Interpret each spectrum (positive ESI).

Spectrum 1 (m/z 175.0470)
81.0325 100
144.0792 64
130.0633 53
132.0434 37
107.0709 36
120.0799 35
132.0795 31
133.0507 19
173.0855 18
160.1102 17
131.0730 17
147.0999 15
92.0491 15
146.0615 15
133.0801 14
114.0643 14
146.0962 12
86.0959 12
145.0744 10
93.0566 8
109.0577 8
Composition C7H8N2NaO2+; not identified further. This ion alone may not settle the call. It comes off at 0.4 min.

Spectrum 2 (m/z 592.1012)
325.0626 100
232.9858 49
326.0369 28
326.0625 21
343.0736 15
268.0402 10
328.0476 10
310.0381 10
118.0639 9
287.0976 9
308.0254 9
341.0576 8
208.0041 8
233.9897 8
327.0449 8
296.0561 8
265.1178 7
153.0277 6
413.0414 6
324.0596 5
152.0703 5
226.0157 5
Fragments with one fitting formula: 153.0277 C6H5N2O3+, 152.0703 C8H10NO2+, 118.0639 C8H8N+. Formula: undetermined. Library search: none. It comes off at 1.5 min.

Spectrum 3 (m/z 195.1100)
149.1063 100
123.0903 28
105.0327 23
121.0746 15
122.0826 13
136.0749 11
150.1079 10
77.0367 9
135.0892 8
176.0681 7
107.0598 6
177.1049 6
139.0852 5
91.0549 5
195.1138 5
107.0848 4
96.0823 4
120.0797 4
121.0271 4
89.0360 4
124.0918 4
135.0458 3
Likely formula C10H14N2O2 ([M+H]+, ion C10H15N2O2+). (p = 0.86). It comes off at 2.7 min.

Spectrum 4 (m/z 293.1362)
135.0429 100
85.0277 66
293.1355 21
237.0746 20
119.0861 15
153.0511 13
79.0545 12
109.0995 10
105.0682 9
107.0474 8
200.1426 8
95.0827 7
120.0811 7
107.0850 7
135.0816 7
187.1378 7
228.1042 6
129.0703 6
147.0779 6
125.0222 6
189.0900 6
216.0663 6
Fragments with one fitting formula: 109.0995 C8H13+, 107.0850 C8H11+, 105.0682 C8H9+, 85.0277 C4H5O2+, 79.0545 C6H7+. Formula: undetermined. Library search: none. It comes off at 3.1 min.

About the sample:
Source: Homo sapiens
MS platform: maXis
Treatment: storage in freezer for 3 months
Material: urine
Title: Urine Storage Study 5.16.22
Repository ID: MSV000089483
